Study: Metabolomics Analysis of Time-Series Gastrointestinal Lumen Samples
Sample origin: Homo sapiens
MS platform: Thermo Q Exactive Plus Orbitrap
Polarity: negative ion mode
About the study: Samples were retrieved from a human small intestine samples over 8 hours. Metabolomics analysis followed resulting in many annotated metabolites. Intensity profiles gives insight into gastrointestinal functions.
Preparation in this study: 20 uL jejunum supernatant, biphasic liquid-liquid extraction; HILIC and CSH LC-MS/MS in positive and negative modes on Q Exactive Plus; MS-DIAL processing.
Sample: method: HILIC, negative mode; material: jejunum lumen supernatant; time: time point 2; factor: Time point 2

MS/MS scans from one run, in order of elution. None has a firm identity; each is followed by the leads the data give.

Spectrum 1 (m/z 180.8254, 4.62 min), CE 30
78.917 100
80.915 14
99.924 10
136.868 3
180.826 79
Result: Reads as inorganic or metal-containing ion.

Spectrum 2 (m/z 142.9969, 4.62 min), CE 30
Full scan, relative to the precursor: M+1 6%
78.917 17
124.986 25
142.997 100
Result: Likely formula C5H4O5 ([M-H]-, ion C5H3O5-). A better scan would help confirm this.
Candidates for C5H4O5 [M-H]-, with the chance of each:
  2,4,5-trihydroxycyclopent-4-ene-1,3-dione, O=C1C(O)=C(O)C(=O)C1O, p=0.07
  2-hydroxy-1,3-dioxepine-4,7-dione, O=C1C=CC(=O)OC(O)O1, p=0.04
  5-(hydroxymethyl)oxolane-2,3,4-trione, O=C1OC(CO)C(=O)C1=O, p=0.03
  something else, p=0.86

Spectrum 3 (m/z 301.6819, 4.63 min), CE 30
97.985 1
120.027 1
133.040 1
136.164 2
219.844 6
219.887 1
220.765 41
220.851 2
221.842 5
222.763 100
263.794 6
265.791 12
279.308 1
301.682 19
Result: Reads as inorganic or metal-containing ion.

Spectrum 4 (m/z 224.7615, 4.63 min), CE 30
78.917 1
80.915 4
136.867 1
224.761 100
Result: Reads as inorganic or metal-containing ion.

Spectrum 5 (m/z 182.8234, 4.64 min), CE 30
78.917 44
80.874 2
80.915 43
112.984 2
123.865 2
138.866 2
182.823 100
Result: Reads as inorganic or metal-containing ion.

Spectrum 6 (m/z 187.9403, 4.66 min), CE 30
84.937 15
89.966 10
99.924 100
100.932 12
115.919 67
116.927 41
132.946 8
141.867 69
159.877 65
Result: Reads as inorganic or metal-containing ion.

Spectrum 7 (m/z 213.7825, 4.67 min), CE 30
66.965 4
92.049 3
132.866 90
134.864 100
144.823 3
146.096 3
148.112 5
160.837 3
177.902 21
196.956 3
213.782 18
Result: Reads as inorganic or metal-containing ion.

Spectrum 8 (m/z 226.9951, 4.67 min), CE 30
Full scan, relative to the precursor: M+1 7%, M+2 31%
57.033 20 C3H5O-
59.012 2
68.997 4 C3HO2-
71.012 18 C3H3O2-
73.028 8 C3H5O2-
83.012 12 C4H3O2-
85.028 18 C4H5O2-
87.007 2
99.007 98 C4H3O3-
101.023 4
111.007 54 C5H3O3-
112.986 100 C4HO4-
129.018 30 C5H5O4- (loss of CH3ClO3)
142.997 11 C5H3O5- (loss of CH5ClO2)
173.007 26 C6H5O6- (loss of H3ClO)
191.017 2
203.110 2
226.995 12 C6H8ClO7- (precursor)
Result: Likely formula C6H9ClO7 ([M-H]-, ion C6H8ClO7-).
Candidates, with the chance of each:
  O=C1OC(C(O)CO)C2(O)OC12O as [M+Cl]-, p=0.08
  5-[(1S)-1,2-dihydroxyethyl]-4-hydroperoxyoxolane-2,3-dione, O=C1OC(C(O)CO)C(OO)C1=O as [M+Cl]-, p=0.07
  5-[(1S)-1,2-dihydroxyethyl]-3,3-dihydroxyoxolane-2,4-dione, O=C1OC(C(O)CO)C(=O)C1(O)O as [M+Cl]-, p=0.06
  O=C(O)C(O)C(O)C(Cl)C(O)C(=O)O as [M-H]- (in silico), p=0.04
  something else, p=0.75

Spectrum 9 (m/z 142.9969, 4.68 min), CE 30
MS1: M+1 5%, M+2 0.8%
53.002 10 C3HO- (loss of C2H2O4)
71.012 34 C3H3O2- (loss of C2O3)
121.973 8
124.986 15
142.997 100 C5H3O5- (precursor)
Result: Likely formula C5H4O5 ([M-H]-, ion C5H3O5-).
Candidates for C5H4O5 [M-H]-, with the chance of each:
  2,4,5-trihydroxycyclopent-4-ene-1,3-dione, O=C1C(O)=C(O)C(=O)C1O, p=0.08
  2-hydroxy-1,3-dioxepine-4,7-dione, O=C1C=CC(=O)OC(O)O1, p=0.05
  5-(hydroxymethyl)oxolane-2,3,4-trione, O=C1OC(CO)C(=O)C1=O, p=0.04
  something else, p=0.83

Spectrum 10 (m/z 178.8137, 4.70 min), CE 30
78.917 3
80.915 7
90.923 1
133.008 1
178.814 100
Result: Reads as inorganic or metal-containing ion. A better scan would help confirm this.

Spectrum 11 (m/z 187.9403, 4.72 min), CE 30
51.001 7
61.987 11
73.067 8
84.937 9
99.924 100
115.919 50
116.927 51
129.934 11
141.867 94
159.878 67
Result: Reads as inorganic or metal-containing ion.

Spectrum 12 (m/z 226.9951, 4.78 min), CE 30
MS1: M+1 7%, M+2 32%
57.033 20 C3H5O-
68.997 2
71.012 20 C3H3O2-
73.028 6 C3H5O2-
83.012 13 C4H3O2-
85.028 17 C4H5O2-
99.007 94 C4H3O3-
101.023 2
111.007 54 C5H3O3-
112.986 100 C4HO4-
129.018 33 C5H5O4- (loss of CH3ClO3)
142.996 12 C5H3O5- (loss of CH5ClO2)
145.013 2
173.008 24 C6H5O6- (loss of H3ClO)
191.019 2
201.016 2
208.985 2
226.995 10 C6H8ClO7- (precursor)
Result: Likely formula C6H9ClO7 ([M-H]-, ion C6H8ClO7-).
Candidates, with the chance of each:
  O=C1OC(C(O)CO)C2(O)OC12O as [M+Cl]-, p=0.08
  5-[(1S)-1,2-dihydroxyethyl]-4-hydroperoxyoxolane-2,3-dione, O=C1OC(C(O)CO)C(OO)C1=O as [M+Cl]-, p=0.07
  5-[(1S)-1,2-dihydroxyethyl]-3,3-dihydroxyoxolane-2,4-dione, O=C1OC(C(O)CO)C(=O)C1(O)O as [M+Cl]-, p=0.06
  O=C(O)C(O)C(O)C(Cl)C(O)C(=O)O as [M-H]- (in silico), p=0.04
  something else, p=0.75

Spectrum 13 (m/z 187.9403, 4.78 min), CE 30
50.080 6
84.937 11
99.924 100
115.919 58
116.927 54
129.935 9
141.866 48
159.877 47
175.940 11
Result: Reads as inorganic or metal-containing ion.

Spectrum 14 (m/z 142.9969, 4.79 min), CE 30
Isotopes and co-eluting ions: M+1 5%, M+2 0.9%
71.012 75 C3H3O2- (loss of C2O3)
112.986 29 C4HO4- (loss of CH2O)
124.986 40
142.997 100 C5H3O5- (precursor)
Result: Likely formula C5H4O5 ([M-H]-, ion C5H3O5-).
Candidates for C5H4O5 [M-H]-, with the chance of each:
  2,4,5-trihydroxycyclopent-4-ene-1,3-dione, O=C1C(O)=C(O)C(=O)C1O, p=0.08
  2-hydroxy-1,3-dioxepine-4,7-dione, O=C1C=CC(=O)OC(O)O1, p=0.05
  5-(hydroxymethyl)oxolane-2,3,4-trione, O=C1OC(CO)C(=O)C1=O, p=0.04
  something else, p=0.83

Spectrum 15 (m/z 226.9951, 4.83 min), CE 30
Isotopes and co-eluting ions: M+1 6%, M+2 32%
57.033 18 C3H5O-
59.012 4
68.996 4 C3HO2-
71.012 21 C3H3O2-
73.028 7 C3H5O2-
83.012 13 C4H3O2-
85.028 17 C4H5O2-
87.007 4
99.007 92 C4H3O3-
101.023 4
111.007 50 C5H3O3-
112.986 100 C4HO4-
115.002 4
129.018 33 C5H5O4- (loss of CH3ClO3)
142.997 11 C5H3O5- (loss of CH5ClO2)
173.007 26 C6H5O6- (loss of H3ClO)
191.018 2
226.995 11 C6H8ClO7- (precursor)
Result: Likely formula C6H9ClO7 ([M-H]-, ion C6H8ClO7-).
Candidates, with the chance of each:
  O=C1OC(C(O)CO)C2(O)OC12O as [M+Cl]-, p=0.08
  5-[(1S)-1,2-dihydroxyethyl]-4-hydroperoxyoxolane-2,3-dione, O=C1OC(C(O)CO)C(OO)C1=O as [M+Cl]-, p=0.07
  5-[(1S)-1,2-dihydroxyethyl]-3,3-dihydroxyoxolane-2,4-dione, O=C1OC(C(O)CO)C(=O)C1(O)O as [M+Cl]-, p=0.06
  O=C(O)C(O)C(O)C(Cl)C(O)C(=O)O as [M-H]- (in silico), p=0.04
  something else, p=0.75

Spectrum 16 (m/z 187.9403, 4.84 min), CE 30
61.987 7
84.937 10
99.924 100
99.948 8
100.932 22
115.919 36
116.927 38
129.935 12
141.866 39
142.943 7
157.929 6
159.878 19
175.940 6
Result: Reads as inorganic or metal-containing ion.

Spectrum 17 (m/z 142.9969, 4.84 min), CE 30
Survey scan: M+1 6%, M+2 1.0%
71.012 28 C3H3O2- (loss of C2O3)
113.920 15
124.986 22
142.996 100 C5H3O5- (precursor)
Result: Likely formula C5H4O5 ([M-H]-, ion C5H3O5-). A better scan would help confirm this.
Candidates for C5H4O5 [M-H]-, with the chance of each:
  2,4,5-trihydroxycyclopent-4-ene-1,3-dione, O=C1C(O)=C(O)C(=O)C1O, p=0.07
  2-hydroxy-1,3-dioxepine-4,7-dione, O=C1C=CC(=O)OC(O)O1, p=0.04
  5-(hydroxymethyl)oxolane-2,3,4-trione, O=C1OC(CO)C(=O)C1=O, p=0.03
  something else, p=0.86

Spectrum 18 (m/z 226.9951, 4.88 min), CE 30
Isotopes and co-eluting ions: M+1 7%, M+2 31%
57.033 20 C3H5O-
59.012 2
68.996 2
71.012 20 C3H3O2-
73.028 6 C3H5O2-
83.012 13 C4H3O2-
85.028 17 C4H5O2-
87.007 2
99.007 91 C4H3O3-
101.023 2
111.007 50 C5H3O3-
112.986 100 C4HO4-
115.002 2
129.018 33 C5H5O4- (loss of CH3ClO3)
142.997 12 C5H3O5- (loss of CH5ClO2)
173.008 25 C6H5O6- (loss of H3ClO)
191.017 1
226.995 14 C6H8ClO7- (precursor)
Result: Likely formula C6H9ClO7 ([M-H]-, ion C6H8ClO7-).
Candidates, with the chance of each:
  O=C1OC(C(O)CO)C2(O)OC12O as [M+Cl]-, p=0.08
  5-[(1S)-1,2-dihydroxyethyl]-4-hydroperoxyoxolane-2,3-dione, O=C1OC(C(O)CO)C(OO)C1=O as [M+Cl]-, p=0.07
  5-[(1S)-1,2-dihydroxyethyl]-3,3-dihydroxyoxolane-2,4-dione, O=C1OC(C(O)CO)C(=O)C1(O)O as [M+Cl]-, p=0.06
  O=C(O)C(O)C(O)C(Cl)C(O)C(=O)O as [M-H]- (in silico), p=0.04
  something else, p=0.75

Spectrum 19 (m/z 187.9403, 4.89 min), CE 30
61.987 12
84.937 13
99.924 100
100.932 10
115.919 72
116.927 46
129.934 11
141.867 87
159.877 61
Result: Reads as inorganic or metal-containing ion.

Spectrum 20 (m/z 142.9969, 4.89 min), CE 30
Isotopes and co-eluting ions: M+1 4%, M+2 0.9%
62.054 23
112.986 30 C4HO4- (loss of CH2O)
142.997 100 C5H3O5- (precursor)
Result: Ion formula probably C5H3O5-. A better scan would help confirm this.
Candidates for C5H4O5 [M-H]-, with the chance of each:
  2,3,4,5-tetrahydroxycyclopenta-2,4-dien-1-one, O=C1C(O)=C(O)C(O)=C1O, p=0.06
  5-(hydroxymethyl)oxolane-2,3,4-trione, O=C1OC(CO)C(=O)C1=O, p=0.03
  6-methyl-1,4-dioxane-2,3,5-trione, CC1OC(=O)C(=O)OC1=O, p=0.03
  something else, p=0.88

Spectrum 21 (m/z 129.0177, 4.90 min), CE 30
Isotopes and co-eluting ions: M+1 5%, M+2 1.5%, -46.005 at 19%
54.990 72
57.033 100 C3H5O- (loss of C2O3)
67.018 78 C4H3O- (loss of CH2O3)
67.907 71
Result: Ion formula probably C5H5O4-.

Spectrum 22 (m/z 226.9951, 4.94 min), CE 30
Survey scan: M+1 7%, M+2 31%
57.033 22 C3H5O-
59.012 2
71.012 18 C3H3O2-
73.028 9 C3H5O2-
83.012 15 C4H3O2-
85.028 19 C4H5O2-
87.008 2
99.007 97 C4H3O3-
101.023 3
109.028 2
111.007 53 C5H3O3-
112.986 100 C4HO4-
129.018 33 C5H5O4- (loss of CH3ClO3)
142.997 12 C5H3O5- (loss of CH5ClO2)
173.008 28 C6H5O6- (loss of H3ClO)
191.018 2
208.984 2
226.995 12 C6H8ClO7- (precursor)
Result: Likely formula C6H9ClO7 ([M-H]-, ion C6H8ClO7-).
Candidates, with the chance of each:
  O=C1OC(C(O)CO)C2(O)OC12O as [M+Cl]-, p=0.08
  5-[(1S)-1,2-dihydroxyethyl]-4-hydroperoxyoxolane-2,3-dione, O=C1OC(C(O)CO)C(OO)C1=O as [M+Cl]-, p=0.07
  5-[(1S)-1,2-dihydroxyethyl]-3,3-dihydroxyoxolane-2,4-dione, O=C1OC(C(O)CO)C(=O)C1(O)O as [M+Cl]-, p=0.06
  O=C(O)C(O)C(O)C(Cl)C(O)C(=O)O as [M-H]- (in silico), p=0.04
  something else, p=0.75

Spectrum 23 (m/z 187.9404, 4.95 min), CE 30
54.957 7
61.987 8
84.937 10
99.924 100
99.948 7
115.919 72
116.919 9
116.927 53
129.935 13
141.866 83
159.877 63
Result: Reads as inorganic or metal-containing ion.

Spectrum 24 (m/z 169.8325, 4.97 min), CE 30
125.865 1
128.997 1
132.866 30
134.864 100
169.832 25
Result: Reads as inorganic or metal-containing ion.

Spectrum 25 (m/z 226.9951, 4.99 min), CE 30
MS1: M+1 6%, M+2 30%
57.033 20 C3H5O-
59.012 4 C2H3O2-
68.997 3
71.012 18 C3H3O2-
73.028 7 C3H5O2-
83.012 12 C4H3O2-
85.028 18 C4H5O2-
99.007 96 C4H3O3-
109.028 5
111.007 50 C5H3O3-
112.986 100 C4HO4-
115.002 2
129.018 34 C5H5O4- (loss of CH3ClO3)
142.997 11 C5H3O5- (loss of CH5ClO2)
145.013 2
173.008 27 C6H5O6- (loss of H3ClO)
191.019 2
226.995 11 C6H8ClO7- (precursor)
Result: Likely formula C6H9ClO7 ([M-H]-, ion C6H8ClO7-).
Candidates, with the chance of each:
  O=C1OC(C(O)CO)C2(O)OC12O as [M+Cl]-, p=0.08
  5-[(1S)-1,2-dihydroxyethyl]-4-hydroperoxyoxolane-2,3-dione, O=C1OC(C(O)CO)C(OO)C1=O as [M+Cl]-, p=0.07
  5-[(1S)-1,2-dihydroxyethyl]-3,3-dihydroxyoxolane-2,4-dione, O=C1OC(C(O)CO)C(=O)C1(O)O as [M+Cl]-, p=0.06
  O=C(O)C(O)C(O)C(Cl)C(O)C(=O)O as [M-H]- (in silico), p=0.04
  something else, p=0.75
